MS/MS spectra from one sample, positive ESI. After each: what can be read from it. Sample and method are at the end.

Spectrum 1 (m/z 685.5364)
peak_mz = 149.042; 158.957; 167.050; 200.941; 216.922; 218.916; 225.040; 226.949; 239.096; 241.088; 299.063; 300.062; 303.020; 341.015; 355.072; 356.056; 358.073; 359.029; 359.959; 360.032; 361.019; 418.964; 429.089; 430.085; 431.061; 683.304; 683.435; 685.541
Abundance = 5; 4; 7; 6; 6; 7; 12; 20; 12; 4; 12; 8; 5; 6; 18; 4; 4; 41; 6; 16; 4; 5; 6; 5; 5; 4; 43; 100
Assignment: Best ion formula, uncertain: C41H74NaO6+. This ion alone may not settle the call. Retention 10.3 min.

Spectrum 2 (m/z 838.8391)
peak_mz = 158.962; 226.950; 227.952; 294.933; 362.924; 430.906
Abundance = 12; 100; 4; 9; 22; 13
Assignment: Reads as salt cluster ion (C12H8O20F6Na11+). Retention 10.3 min.

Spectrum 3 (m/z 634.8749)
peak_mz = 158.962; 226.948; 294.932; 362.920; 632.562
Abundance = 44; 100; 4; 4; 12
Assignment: Likely inorganic or metal-containing ion. Retention 10.2 min.

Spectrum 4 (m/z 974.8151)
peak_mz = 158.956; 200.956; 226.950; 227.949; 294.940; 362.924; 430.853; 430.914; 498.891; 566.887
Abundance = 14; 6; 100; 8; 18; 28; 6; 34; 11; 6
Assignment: Best ion formula, uncertain: C63H108NO6+. This scan alone may not settle the call. Much of the strong signal is not assigned to this ion. Retention 10.2 min.

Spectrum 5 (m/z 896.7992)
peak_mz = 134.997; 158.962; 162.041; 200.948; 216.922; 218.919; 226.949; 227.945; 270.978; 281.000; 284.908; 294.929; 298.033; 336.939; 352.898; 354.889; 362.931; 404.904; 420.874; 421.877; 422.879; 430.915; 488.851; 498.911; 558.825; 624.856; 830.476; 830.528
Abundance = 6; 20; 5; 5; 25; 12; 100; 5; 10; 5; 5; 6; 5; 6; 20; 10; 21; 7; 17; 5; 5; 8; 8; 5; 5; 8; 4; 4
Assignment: Reads as salt cluster ion (C12H12O24ClNa14+). This scan alone may not settle the call. Retention 10.4 min.

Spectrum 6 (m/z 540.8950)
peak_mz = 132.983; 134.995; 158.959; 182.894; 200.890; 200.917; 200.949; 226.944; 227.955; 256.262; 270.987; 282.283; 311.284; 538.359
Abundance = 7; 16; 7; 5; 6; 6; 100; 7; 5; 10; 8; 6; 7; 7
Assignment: Likely inorganic or metal-containing ion. This scan alone may not settle the call. Retention 10.2 min.

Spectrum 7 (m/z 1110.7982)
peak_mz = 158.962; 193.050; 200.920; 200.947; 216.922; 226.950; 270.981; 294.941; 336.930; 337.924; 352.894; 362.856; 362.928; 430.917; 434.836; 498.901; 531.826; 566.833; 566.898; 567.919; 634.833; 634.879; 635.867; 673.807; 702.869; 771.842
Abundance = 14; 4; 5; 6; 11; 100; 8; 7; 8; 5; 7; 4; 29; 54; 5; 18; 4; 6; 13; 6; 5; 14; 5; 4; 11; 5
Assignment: Reads as salt cluster ion (C16H12O28F6Na15+). Retention 10.4 min.

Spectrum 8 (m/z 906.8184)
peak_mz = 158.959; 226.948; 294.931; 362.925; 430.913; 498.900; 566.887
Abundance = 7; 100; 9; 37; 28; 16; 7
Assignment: Reads as salt cluster ion (C13H13O26Na14+). Retention 10.7 min.

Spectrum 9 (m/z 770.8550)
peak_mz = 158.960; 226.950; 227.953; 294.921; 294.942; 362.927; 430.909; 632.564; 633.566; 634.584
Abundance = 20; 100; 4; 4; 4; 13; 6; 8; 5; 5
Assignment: Reads as salt cluster ion (C11H7O18F6Na10+). This scan alone may not settle the call. Retention 10.1 min.

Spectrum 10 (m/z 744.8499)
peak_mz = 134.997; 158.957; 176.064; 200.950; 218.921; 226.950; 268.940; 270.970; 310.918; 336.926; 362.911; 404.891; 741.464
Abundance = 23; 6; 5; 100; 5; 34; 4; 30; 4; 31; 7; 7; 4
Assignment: Reads as salt cluster ion (C9H11N2O22Na9K+). Retention 10.3 min.

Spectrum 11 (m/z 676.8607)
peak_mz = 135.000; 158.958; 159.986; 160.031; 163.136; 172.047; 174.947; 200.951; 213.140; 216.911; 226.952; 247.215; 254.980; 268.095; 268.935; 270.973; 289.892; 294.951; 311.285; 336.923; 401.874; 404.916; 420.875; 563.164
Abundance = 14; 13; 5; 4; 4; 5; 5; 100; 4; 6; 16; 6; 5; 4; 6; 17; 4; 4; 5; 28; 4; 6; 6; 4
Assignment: Likely inorganic or metal-containing ion. Retention 10.2 min.

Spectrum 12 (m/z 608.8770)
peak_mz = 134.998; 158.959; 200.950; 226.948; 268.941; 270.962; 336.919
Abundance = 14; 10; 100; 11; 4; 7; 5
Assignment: Likely inorganic or metal-containing ion. Retention 10.7 min.

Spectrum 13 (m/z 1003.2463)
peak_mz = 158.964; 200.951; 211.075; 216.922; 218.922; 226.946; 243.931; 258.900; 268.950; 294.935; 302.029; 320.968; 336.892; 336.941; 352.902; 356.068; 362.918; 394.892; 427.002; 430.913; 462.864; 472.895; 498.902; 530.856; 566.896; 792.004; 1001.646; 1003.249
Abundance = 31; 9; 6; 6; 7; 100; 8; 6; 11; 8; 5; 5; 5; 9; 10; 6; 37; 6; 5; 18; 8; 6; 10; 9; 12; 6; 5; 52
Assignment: Likely siloxane background ion. This scan alone may not settle the call. Retention 10.2 min.

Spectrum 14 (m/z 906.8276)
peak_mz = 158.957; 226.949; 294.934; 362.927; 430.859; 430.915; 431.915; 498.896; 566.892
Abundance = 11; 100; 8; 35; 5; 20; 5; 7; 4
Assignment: Reads as salt cluster ion (C13H13O26Na14+). Retention 10.7 min.

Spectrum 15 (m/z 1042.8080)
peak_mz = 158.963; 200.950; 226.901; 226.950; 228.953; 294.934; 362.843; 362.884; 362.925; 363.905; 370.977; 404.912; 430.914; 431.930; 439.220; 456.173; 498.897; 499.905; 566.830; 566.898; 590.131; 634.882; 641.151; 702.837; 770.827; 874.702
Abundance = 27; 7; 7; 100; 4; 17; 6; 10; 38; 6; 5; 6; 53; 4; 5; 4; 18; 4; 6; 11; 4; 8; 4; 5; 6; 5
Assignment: Reads as salt cluster ion (C15H11O26F6Na14+). Retention 10.3 min.

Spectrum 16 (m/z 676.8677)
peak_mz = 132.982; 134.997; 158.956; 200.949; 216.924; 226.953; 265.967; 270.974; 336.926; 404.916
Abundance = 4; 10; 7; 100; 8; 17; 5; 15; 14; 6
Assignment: Likely inorganic or metal-containing ion. Retention 10.3 min.

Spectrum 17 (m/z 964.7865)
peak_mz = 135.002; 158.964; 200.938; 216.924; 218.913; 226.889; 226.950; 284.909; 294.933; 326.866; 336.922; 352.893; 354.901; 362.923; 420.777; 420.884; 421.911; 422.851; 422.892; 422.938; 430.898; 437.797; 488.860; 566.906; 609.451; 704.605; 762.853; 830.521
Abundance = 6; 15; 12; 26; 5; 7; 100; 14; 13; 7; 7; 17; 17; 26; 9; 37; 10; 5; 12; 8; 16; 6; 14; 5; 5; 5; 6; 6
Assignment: Reads as salt cluster ion (C13H13O26ClNa15+). This scan alone may not settle the call. Retention 10.4 min.

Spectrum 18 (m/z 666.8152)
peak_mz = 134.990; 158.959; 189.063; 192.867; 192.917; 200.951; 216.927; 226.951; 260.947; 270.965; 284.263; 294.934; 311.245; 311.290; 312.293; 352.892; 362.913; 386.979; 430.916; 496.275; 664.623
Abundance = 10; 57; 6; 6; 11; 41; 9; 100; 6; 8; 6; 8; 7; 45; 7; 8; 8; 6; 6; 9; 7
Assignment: Likely inorganic or metal-containing ion. Retention 10.4 min.

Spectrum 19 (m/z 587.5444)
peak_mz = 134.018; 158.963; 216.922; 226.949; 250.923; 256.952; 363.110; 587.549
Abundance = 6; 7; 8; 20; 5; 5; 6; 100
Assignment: Likely inorganic or metal-containing ion. This scan alone may not settle the call. Retention 10.7 min.

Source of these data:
Source given for the study: animalia
Instrument: maXis
Preparation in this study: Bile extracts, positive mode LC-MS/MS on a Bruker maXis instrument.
Method: positive mode LC-MS/MS, maXis
Material: bile
Title: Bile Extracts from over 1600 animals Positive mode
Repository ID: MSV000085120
